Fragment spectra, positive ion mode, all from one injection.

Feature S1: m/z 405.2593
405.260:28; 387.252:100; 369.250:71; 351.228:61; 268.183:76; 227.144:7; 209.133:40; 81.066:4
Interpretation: Losses from the precursor: H2O to 387.252, 3 H2O to 351.228. Elutes at 3.4 min.

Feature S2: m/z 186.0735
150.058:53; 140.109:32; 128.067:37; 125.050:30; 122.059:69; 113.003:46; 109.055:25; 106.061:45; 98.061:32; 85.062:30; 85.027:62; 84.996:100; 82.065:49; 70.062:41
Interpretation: Losses from the precursor: CH2O2 + H2O to 122.059. Elutes at 3.4 min.

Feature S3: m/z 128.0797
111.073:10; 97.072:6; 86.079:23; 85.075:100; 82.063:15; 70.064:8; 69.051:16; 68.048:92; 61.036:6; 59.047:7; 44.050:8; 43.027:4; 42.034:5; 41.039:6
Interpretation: Tentative composition C5H10N3O+. Elutes at 3.4 min.
Fragment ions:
- 41.039 C3H5+ (C2H5N3O lost)
- 42.034 C2H4N+ (C3H6N2O lost)
- 44.050 C2H6N+ (C3H4N2O lost)
- 68.048 C4H6N+ (CH4N2O lost)
- 70.064 C4H8N+ (CH2N2O lost)
- 85.075 C4H9N2+ (HNCO lost)

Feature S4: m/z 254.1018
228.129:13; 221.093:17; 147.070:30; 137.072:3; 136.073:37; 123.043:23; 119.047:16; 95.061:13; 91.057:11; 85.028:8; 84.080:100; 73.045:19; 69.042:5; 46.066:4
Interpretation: Small ions: 95.061 C5H7N2+, 84.080 C5H10N+. Commonly read as 84.080 (lysine or pipecolate immonium), though other structures fit. Elutes at 3.4 min.

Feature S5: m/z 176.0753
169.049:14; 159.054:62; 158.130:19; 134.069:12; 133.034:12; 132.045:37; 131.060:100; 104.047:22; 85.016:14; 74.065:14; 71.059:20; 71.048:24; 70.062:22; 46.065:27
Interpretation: Small ions: 46.065 C2H8N+. Elutes at 3.4 min.

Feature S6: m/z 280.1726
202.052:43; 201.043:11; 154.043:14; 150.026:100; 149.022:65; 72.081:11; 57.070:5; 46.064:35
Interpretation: Small ions: 72.081 C4H10N+, 46.064 C2H8N+. Elutes at 3.4 min.

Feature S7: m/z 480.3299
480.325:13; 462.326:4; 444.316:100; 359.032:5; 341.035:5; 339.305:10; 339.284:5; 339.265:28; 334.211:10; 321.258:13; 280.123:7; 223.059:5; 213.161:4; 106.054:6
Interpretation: The ion is C27H46NO6+. Some main peaks are unassigned, so the spectrum may be mixed. Elutes at 3.4 min.

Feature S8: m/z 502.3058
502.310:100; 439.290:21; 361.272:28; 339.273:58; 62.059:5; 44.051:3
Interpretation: Tentative composition C27H45NNaO6+. This ion alone may not settle the call. Elutes at 3.4 min.
Fragment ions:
- 62.059 C2H8NO+
- 502.310 precursor

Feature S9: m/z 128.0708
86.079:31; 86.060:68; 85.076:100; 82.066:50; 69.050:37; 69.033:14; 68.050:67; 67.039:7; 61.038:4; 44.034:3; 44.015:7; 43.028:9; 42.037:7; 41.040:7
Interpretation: Tentative composition C6H10NO2+. Possibly formed in the source. Elutes at 3.4 min.
Fragment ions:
- 41.040 C3H5+ (C3H5NO2 lost)
- 68.050 C4H6N+ (C2H4O2 lost)
- 69.033 C4H5O+ (C2H5NO lost)
- 82.066 C5H8N+ (CH2O2 lost)
- 86.060 C4H8NO+ (C2H2O lost)

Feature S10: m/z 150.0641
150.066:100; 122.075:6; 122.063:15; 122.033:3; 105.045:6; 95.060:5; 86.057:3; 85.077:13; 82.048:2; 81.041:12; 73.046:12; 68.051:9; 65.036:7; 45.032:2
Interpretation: Losses from the precursor: C2H4 to 122.033. Small ions: 85.077 C4H9N2+, 45.032 C2H5O+. Elutes at 3.4 min.

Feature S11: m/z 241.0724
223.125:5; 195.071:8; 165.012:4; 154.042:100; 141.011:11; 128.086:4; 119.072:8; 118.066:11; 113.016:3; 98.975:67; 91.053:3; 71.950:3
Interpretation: Candidate ion formulas, none certain: C11H14ClN2O2+ (score 0.82, explains 74%). The first would be C11H13ClN2O2 as [M+H]+. Under C11H14ClN2O2+: main product ions: 154.042 C8H9ClN+, 141.011 C7H6ClO+, 118.066 C8H8N+, 98.975 C3ClN2+. Elutes at 3.4 min.

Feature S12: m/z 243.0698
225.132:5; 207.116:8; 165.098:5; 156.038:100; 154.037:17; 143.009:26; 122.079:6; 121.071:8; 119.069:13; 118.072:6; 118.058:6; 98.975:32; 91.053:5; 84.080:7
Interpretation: Small ions: 122.079 C4H12NO3+, 119.069 C5H11O3+. Elutes at 3.4 min.

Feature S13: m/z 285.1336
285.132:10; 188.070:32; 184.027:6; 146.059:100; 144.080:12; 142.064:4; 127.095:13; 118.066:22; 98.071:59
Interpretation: Candidate ion formulas, none certain: C15H17N4O2+ (score 0.50, explains 91%); C14H22ClN2O2+ (score 0.19, explains 91%). Elutes at 3.4 min.

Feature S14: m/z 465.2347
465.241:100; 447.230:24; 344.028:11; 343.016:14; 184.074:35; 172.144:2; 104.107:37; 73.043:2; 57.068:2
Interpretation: Small ions: 104.107 C5H14NO+, 57.068 C4H9+. Commonly read as 104.107 (choline), though other structures fit. Elutes at 3.4 min.

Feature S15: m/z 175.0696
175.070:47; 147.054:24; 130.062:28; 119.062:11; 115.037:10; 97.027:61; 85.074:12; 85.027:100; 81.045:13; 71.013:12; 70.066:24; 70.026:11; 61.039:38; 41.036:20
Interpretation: Tentative composition C6H11N2O4+. Elutes at 3.4 min.
Fragment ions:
- 41.036 C3H5+ (C3H6N2O4 lost)
- 70.066 C4H8N+ (C2H3NO4 lost)
- 71.013 C3H3O2+ (C3H8N2O2 lost)
- 81.045 C4H5N2+ (C2H6O4 lost)
- 85.027 C4H5O2+ (C2H6N2O2 lost)
- 85.074 C4H9N2+ (C2H2O4 lost)
- 97.027 C5H5O2+ (CH6N2O2 lost)
- 115.037 C5H7O3+ (CH4N2O lost)
- 175.070 precursor
Chance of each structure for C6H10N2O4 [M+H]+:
- NC1=NC2OCC(O)C(O)C2O1 (0.24)
- NC1=NC2OC(CO)C(O)C2O1 (0.14)
- NC1=NC2OCC(O)(CO)C2O1 (0.10)
- none of these (0.52)

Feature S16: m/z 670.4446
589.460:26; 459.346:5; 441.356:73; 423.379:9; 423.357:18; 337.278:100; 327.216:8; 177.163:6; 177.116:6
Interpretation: Candidate ion formulas, none certain: C43H60NO5+ (score 0.13, explains 94%). Elutes at 3.4 min.

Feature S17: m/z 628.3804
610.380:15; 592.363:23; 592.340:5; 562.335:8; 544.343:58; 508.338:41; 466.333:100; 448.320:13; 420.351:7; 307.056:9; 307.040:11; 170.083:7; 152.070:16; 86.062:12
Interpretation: Losses from the precursor: 2 H2O to 592.363, C6H10O5 to 466.333, C6H12O6 to 448.320. Elutes at 3.5 min.

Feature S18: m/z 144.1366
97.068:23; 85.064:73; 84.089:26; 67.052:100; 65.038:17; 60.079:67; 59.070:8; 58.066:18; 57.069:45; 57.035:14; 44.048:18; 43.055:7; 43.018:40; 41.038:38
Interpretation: C8H18NO+; most likely C8H18NO as [M]+. No structure assigned. Elutes at 3.5 min.
Fragment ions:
- 41.038 C3H5+ (C5H13NO lost)
- 43.018 C2H3O+ (C6H15N lost)
- 43.055 C3H7+ (C5H11NO lost)
- 44.048 C2H6N+ (C6H12O lost)
- 57.035 C3H5O+ (C5H13N lost)
- 57.069 C4H9+ (C4H9NO lost)
- 58.066 C3H8N+ (C5H10O lost)
- 60.079 C3H10N+ (C5H8O lost)
- 65.038 C5H5+ (C3H13NO lost)
- 67.052 C5H7+ (C3H11NO lost)
- 85.064 C5H9O+ (C3H9N lost)
Chance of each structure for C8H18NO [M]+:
- trimethyl(oxolan-2-ylmethyl)azanium, C[N+](C)(C)CC1CCCO1 (0.08)
- trimethyl(5-oxopentyl)azanium, C[N+](C)(C)CCCCC=O (0.03)
- none of these (0.89)

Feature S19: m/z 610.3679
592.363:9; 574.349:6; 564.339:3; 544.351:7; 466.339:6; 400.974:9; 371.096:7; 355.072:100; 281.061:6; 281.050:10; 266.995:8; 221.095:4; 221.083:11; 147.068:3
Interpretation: Reads as siloxane background ion. Elutes at 3.5 min.

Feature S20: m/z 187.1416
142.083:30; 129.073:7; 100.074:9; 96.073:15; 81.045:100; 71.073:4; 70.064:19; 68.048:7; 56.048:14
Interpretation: Losses from the precursor: C2H7N to 142.083. Small ions: 70.064 C4H8N+, 56.048 C3H6N+. Commonly read as 70.064 (proline immonium), though other structures fit. Elutes at 3.5 min.

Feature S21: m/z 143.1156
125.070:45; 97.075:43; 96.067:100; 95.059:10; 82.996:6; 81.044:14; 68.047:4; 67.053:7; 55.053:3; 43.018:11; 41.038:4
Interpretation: Losses from the precursor: C2H6O to 97.075. Elutes at 3.5 min.

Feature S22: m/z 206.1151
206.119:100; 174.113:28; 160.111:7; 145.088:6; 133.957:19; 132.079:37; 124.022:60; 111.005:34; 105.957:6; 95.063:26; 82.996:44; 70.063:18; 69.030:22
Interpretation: Losses from the precursor: CH2O2 to 160.111. Small ions: 70.063 C4H8N+. Commonly read as 70.063 (proline immonium), though other structures fit. Elutes at 3.5 min.

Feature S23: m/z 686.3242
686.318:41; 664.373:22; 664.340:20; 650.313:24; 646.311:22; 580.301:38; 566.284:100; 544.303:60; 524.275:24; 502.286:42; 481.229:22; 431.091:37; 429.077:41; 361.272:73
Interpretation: Losses from the precursor: C6H10O5 to 524.275. Candidate ion formulas, none certain: C33H53NO12P+ (score 0.22, explains 85%). Elutes at 3.5 min.

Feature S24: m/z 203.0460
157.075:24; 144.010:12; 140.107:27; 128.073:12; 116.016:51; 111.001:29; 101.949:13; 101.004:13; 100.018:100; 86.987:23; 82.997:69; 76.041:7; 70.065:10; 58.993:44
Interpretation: Tentative composition C7H11N2O3S+. The call may need more than this one scan. Elutes at 3.5 min.
Fragment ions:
- 58.993 C2H3S+ (C5H8N2O3 lost)
- 70.065 C4H8N+ (C3H3NO3S lost)
- 101.004 C4H5OS+ (C3H6N2O2 lost)
- 111.001 C4H3N2S+ (C3H8O3 lost)
- 116.016 C4H6NOS+ (C3H5NO2 lost)
- 144.010 C5H6NO2S+ (C2H5NO lost)
Chance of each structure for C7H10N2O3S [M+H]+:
- CC1=NC(C(=O)NCC(=O)O)CS1 (in silico) (0.10)
- none of these (0.90)

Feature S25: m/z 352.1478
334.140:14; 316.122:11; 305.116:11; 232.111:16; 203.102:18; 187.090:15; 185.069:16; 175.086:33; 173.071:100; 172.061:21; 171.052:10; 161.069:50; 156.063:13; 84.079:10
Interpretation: Losses from the precursor: H2O to 334.140. Small ions: 84.079 C5H10N+. Elutes at 3.5 min.

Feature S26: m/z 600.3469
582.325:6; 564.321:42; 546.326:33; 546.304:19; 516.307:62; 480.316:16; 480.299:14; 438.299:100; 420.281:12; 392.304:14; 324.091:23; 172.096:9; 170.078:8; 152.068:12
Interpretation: Losses from the precursor: C6H10O5 to 438.299, C6H12O6 to 420.281. Elutes at 3.5 min.

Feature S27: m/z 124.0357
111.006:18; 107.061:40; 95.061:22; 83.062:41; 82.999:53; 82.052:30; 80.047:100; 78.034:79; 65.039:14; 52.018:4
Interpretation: Losses from the precursor: CO2 to 80.047. Small ions: 65.039 C5H5+. Elutes at 3.6 min.

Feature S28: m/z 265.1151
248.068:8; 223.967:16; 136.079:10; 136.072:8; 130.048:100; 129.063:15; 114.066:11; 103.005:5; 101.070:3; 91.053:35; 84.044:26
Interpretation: Likely Phenylacetylglutamine, NC(=O)CCC(NC(=O)Cc1ccccc1)C(=O)O (C13H16N2O4, [M+H]+). Elutes at 3.6 min.
Fragment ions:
- 84.044 C4H6NO+ (C9H11NO3 lost)
- 91.053 C7H7+ benzyl/tropylium
- 129.063 C5H9N2O2+ (C8H8O2 lost)
- 130.048 C5H8NO3+ (C8H9NO lost)
Chance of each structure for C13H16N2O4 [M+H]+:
- Phenylacetylglutamine, NC(=O)CCC(NC(=O)Cc1ccccc1)C(=O)O (0.88)
- none of these (0.12)

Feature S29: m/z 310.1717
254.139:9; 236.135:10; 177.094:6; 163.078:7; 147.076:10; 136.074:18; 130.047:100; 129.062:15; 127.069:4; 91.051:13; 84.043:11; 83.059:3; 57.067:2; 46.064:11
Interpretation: Tentative composition C15H24N3O4+. Some main peaks are unassigned, so the spectrum may be mixed. Elutes at 3.6 min.

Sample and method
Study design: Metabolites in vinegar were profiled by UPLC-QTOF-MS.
Preparation in this study: UPLC-QTOF-MS of vinegar, positive mode.
Run type: pooled QC
Method: positive mode UPLC-QTOF
Dataset: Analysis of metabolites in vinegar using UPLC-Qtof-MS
Keywords: vinegar
